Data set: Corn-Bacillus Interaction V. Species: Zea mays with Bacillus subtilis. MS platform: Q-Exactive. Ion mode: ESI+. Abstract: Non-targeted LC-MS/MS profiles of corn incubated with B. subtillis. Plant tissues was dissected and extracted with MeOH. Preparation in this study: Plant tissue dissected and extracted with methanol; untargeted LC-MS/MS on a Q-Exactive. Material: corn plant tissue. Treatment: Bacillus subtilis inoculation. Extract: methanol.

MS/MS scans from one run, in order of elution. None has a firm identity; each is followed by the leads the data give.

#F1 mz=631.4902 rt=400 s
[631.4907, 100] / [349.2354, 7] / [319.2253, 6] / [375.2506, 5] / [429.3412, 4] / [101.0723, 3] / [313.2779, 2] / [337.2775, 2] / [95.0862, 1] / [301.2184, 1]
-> Assigned ions: 375.2506 C21H36NaO4+, 349.2354 C19H34NaO4+, 95.0862 C7H11+. Ion formula probably C37H68NaO6+.

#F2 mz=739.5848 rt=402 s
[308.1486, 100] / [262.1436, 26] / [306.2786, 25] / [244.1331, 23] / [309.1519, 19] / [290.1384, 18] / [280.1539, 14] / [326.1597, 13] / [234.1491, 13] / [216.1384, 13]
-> Ranked ion formulas (unconfirmed): C42H79N2O8+ (score 0.20, explains 91%). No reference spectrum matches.

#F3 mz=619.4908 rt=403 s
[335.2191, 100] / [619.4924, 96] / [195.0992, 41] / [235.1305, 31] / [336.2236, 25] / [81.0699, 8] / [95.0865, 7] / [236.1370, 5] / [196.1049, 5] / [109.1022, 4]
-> Fragments with one fitting formula: 95.0865 C7H11+, 81.0699 C6H9+. Formula: undetermined. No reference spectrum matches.

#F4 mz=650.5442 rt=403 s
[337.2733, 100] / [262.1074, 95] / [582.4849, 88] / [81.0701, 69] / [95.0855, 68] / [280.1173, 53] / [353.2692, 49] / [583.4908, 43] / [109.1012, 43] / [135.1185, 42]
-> Fragments with one fitting formula: 109.1012 C8H13+, 95.0855 C7H11+, 81.0701 C6H9+. Formula: undetermined. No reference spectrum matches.

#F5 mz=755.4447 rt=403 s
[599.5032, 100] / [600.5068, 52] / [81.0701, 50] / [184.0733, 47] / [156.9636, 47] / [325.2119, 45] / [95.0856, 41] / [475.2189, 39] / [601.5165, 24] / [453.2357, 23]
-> Fragments with one fitting formula: 95.0856 C7H11+, 81.0701 C6H9+. Formula: undetermined. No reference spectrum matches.

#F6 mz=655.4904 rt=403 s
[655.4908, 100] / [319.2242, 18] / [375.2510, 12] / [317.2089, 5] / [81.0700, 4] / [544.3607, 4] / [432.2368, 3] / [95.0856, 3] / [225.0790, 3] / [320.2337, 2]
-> Ion C39H68NaO6+, likely [M+Na]+ of C39H68O6; structure open.

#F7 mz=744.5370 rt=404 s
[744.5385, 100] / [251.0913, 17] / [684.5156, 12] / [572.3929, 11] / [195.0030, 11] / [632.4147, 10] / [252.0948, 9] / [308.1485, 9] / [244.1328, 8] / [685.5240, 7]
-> Precursor loses C2H4O2 to 684.5156. Formula: undetermined. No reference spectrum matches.

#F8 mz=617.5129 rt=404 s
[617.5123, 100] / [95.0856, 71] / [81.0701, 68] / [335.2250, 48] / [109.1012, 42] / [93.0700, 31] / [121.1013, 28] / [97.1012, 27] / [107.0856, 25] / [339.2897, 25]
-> Fragments: 109.1012 C8H13+, 95.0856 C7H11+, 81.0701 C6H9+. Ion formula probably C39H69O5+.

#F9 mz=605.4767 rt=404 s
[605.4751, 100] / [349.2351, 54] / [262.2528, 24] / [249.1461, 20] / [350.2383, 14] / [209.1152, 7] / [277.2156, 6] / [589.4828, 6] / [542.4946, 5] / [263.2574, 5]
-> Ion formula probably C35H66NaO6+. This scan alone may not settle the call.

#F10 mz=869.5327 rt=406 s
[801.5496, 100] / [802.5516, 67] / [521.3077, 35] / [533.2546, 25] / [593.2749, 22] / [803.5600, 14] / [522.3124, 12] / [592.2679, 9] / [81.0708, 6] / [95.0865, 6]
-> Fragments with one fitting formula: 95.0865 C7H11+, 81.0708 C6H9+. Formula: undetermined. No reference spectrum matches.

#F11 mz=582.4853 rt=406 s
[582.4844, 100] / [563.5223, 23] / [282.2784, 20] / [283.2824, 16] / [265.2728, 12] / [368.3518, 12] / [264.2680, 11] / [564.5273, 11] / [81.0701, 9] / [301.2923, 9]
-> The ion is C36H65NNaO3+. Another ion of the same compound would help confirm this.

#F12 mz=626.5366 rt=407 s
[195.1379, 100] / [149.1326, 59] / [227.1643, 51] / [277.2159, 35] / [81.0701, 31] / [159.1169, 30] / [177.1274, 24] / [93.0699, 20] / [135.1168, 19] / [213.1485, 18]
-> Ion C37H72NO6+, likely [M+NH4]+ of C37H68O6; structure open.

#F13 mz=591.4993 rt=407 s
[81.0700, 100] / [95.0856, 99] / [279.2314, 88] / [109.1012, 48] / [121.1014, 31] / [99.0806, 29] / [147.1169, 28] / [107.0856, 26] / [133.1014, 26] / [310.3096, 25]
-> Ion formula probably C37H67O5+.

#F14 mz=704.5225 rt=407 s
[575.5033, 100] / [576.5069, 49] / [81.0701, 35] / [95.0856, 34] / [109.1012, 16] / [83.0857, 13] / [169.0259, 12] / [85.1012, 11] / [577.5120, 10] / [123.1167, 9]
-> Ion C38H75NO8P+, likely [M+NH4]+ of C38H71O8P; structure open. Likely class: Glycerophospholipids.
Ranked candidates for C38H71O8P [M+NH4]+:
  CCCCCC=CCC=CCCCCCCCC(=O)OC(COC(=O)CCCCCCCCCCCCCCC)COP(=O)(O)OC 30%
  CCCCCC=CCC=CCCCCCCCC(=O)OCC(COP(=O)(O)OC)OC(=O)CCCCCCCCCCCCCCC (in silico) 4%
  not listed 66%

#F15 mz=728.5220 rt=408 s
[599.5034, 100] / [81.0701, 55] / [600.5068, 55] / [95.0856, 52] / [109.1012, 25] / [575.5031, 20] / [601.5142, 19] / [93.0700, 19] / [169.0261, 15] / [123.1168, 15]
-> Fragments: 599.5034 C39H67O4+, 95.0856 C7H11+, 81.0701 C6H9+. [M+NH4]+ of C40H71O8P; probably CCCCCC=CCC=CCCCCCCCC(=O)OCC(COP(=O)(O)OC)OC(=O)CCCCCCCC=CCC=CCCCCC or a near isomer.
Ranked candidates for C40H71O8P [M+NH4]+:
  CCCCCC=CCC=CCCCCCCCC(=O)OCC(COP(=O)(O)OC)OC(=O)CCCCCCCC=CCC=CCCCCC 72%
  CCC=CCC=CCC=CCCCCCCCCCC(=O)OC(COC(=O)CCCCCCCC=CCCCCCC)COP(=O)(O)OC 3%
  not listed 25%

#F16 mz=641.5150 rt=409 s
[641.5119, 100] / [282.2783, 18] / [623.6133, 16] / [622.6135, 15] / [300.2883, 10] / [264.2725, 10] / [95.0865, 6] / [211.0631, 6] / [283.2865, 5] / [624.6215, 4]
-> Ion formula probably C39H70NaO5+. This scan alone may not settle the call.

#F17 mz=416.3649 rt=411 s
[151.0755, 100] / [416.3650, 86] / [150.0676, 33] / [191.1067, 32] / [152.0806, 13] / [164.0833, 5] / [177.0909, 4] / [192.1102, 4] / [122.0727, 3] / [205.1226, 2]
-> Ranked ion formulas (unconfirmed): C24H51NO2P+ (score 0.12, explains 83%). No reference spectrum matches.

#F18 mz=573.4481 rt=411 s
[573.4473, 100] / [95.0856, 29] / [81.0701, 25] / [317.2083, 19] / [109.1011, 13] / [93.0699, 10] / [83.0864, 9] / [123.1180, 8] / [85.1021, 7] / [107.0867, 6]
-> Assigned ions: 317.2083 C18H30NaO3+, 109.1011 C8H13+, 95.0856 C7H11+, 93.0699 C7H9+, 83.0864 C6H11+, 81.0701 C6H9+. Ion formula probably C34H62NaO5+.

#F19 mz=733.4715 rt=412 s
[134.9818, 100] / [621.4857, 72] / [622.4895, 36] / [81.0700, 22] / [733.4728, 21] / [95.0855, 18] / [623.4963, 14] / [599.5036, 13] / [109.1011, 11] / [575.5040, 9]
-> Fragments with one fitting formula: 109.1011 C8H13+, 95.0855 C7H11+, 81.0700 C6H9+. Formula: undetermined. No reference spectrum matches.

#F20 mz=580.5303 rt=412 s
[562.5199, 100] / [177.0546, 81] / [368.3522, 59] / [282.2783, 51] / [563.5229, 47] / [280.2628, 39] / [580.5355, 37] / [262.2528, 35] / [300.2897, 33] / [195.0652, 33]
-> Precursor loses H2O to 562.5199. Ion C36H70NO4+, likely [M+H]+ of C36H69NO4; structure open.

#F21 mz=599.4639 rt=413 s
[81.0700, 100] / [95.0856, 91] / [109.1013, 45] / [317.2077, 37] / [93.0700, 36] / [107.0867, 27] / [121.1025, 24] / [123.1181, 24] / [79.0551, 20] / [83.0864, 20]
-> Ion C36H64NaO5+, likely [M+Na]+ of C36H64O5; structure open. Another ion of the same compound would help confirm this.

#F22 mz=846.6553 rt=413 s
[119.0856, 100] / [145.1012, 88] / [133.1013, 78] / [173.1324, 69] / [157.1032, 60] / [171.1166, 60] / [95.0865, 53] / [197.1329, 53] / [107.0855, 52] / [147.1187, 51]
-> Fragments with one fitting formula: 173.1324 C13H17+, 171.1166 C13H15+, 145.1012 C11H13+, 133.1013 C10H13+, 119.0856 C9H11+, 107.0855 C8H11+, 95.0865 C7H11+. Formula: undetermined. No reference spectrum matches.

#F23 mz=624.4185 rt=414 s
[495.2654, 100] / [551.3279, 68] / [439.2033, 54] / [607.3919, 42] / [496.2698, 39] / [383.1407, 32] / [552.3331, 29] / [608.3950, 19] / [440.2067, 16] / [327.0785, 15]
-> Precursor loses NH3 to 607.3919. Ion formula probably C38H59NO4P+.
Ranked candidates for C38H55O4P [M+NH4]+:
  CC(C)(C)c1ccc(OP(=O)(Oc2ccc(C(C)(C)C)cc2C(C)(C)C)Oc2ccc(C(C)(C)C)cc2C(C)(C)C)cc1 (in silico) 17%
  not listed 83%

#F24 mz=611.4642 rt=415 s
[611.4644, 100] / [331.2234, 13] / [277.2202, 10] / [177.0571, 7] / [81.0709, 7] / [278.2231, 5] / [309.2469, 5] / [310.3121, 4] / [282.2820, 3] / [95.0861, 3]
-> Fragments: 331.2234 C19H32NaO3+, 95.0861 C7H11+, 81.0709 C6H9+. Ion formula probably C37H64NaO5+.

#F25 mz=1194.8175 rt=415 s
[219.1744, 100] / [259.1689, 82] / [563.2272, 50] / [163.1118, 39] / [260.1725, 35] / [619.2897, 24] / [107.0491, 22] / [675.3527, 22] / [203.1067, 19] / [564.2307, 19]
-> Tentatively Antioxidant 1010, CC(C)(C)c1cc(CCC(=O)OCC(COC(=O)CCc2cc(C(C)(C)C)c(O)c(C(C)(C)C)c2)(COC(=O)CCc2cc(C(C)(C)C)c(O)c(C(C)(C)C)c2)COC(=O)CCc2cc(C(C)(C)C)c(O)c(C(C)(C)C)c2)cc(C(C)(C)C)c1O (C73H108O12, [M+NH4]+). Likely class: Carboxylic acids and derivatives. This scan alone may not settle the call.
Ranked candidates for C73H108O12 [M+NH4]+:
  Antioxidant 1010, CC(C)(C)c1cc(CCC(=O)OCC(COC(=O)CCc2cc(C(C)(C)C)c(O)c(C(C)(C)C)c2)(COC(=O)CCc2cc(C(C)(C)C)c(O)c(C(C)(C)C)c2)COC(=O)CCc2cc(C(C)(C)C)c(O)c(C(C)(C)C)c2)cc(C(C)(C)C)c1O 63%
  not listed 37%

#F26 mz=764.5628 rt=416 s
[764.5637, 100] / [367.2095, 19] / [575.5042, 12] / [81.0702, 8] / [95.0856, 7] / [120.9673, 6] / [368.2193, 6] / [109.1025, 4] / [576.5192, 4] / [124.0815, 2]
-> Ion formula probably C42H79NNaO9+. This scan alone may not settle the call.

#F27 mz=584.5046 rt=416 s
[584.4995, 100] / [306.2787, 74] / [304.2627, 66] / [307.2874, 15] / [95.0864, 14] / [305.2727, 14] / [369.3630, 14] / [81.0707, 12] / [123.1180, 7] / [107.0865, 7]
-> Fragments with one fitting formula: 107.0865 C8H11+, 95.0864 C7H11+, 81.0707 C6H9+. Ranked ion formulas (unconfirmed): C38H66NO3+ (score 0.73, explains 73%). Top candidate: [M+H]+ of C38H65NO3. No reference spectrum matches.

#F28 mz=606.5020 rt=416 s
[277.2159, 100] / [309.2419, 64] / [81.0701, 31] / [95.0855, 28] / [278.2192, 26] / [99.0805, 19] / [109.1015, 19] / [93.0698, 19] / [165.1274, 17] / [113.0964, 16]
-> Fragments with one fitting formula: 113.0964 C7H13O+, 109.1015 C8H13+, 95.0855 C7H11+, 93.0698 C7H9+, 81.0701 C6H9+. Formula: undetermined. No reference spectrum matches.

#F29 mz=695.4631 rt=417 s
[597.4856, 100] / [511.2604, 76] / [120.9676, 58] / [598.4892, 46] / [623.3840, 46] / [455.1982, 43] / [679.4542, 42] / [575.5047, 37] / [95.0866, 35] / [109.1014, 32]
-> Precursor loses H3PO4 to 597.4856. The ion is C37H69NaO8P+. This scan alone may not settle the call.

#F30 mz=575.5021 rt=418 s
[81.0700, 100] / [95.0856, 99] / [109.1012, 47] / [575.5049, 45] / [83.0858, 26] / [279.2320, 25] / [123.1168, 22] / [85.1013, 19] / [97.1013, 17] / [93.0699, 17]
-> Ranked ion formulas (unconfirmed): C37H67O4+ (score 0.68, explains 82%). Under C37H67O4+: fragment formulas: 109.1012 C8H13+, 95.0856 C7H11+, 83.0858 C6H11+, 81.0700 C6H9+. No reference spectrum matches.

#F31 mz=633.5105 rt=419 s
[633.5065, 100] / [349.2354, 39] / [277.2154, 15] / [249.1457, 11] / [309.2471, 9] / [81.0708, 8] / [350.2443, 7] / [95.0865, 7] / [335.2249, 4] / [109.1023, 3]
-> Fragments with one fitting formula: 95.0865 C7H11+, 81.0708 C6H9+. Formula: undetermined. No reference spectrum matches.

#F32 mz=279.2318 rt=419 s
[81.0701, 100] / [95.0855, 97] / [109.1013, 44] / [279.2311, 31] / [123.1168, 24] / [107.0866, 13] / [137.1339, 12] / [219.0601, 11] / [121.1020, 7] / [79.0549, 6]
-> Likely the lipid FA 18:3 (C18H30O2, [M+H]+).

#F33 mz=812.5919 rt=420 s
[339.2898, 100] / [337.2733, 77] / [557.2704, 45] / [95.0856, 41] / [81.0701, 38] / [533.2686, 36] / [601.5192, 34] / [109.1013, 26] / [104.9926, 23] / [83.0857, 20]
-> Fragments with one fitting formula: 109.1013 C8H13+, 95.0856 C7H11+, 83.0857 C6H11+, 81.0701 C6H9+. Formula: undetermined. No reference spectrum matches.
